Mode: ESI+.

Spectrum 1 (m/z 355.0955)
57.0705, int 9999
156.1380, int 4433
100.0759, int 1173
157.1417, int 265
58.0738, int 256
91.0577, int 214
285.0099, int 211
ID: Small ions: 100.0759 C5H10NO+, 57.0705 C4H9+. Tentative formulas, best first: C15H19N2O6S+ (score 0.18, explains 82%); C17H21Cl2N2O2+ (score 0.08, explains 77%). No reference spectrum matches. RT 37.0 min.

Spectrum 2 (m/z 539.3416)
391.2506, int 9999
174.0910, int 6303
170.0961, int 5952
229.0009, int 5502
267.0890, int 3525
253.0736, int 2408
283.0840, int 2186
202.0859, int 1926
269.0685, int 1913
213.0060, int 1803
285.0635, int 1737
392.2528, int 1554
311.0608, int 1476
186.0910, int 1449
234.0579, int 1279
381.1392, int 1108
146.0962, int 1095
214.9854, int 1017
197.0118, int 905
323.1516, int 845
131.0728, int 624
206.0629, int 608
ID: Small ions: 170.0961 C12H12N+, 146.0962 C10H12N+. No formula scored well. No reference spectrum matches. RT 37.0 min.

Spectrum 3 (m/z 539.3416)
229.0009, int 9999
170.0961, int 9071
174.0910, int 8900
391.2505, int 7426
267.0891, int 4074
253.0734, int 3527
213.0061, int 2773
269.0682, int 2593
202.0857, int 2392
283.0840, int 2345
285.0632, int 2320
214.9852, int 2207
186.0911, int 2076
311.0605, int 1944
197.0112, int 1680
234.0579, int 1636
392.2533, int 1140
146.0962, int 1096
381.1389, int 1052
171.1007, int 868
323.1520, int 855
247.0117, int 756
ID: Small ions: 170.0961 C12H12N+, 146.0962 C10H12N+. No formula scored well. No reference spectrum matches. RT 37.0 min.

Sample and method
Sample metadata: run type: blank; method: carboxylic derivatization
Study: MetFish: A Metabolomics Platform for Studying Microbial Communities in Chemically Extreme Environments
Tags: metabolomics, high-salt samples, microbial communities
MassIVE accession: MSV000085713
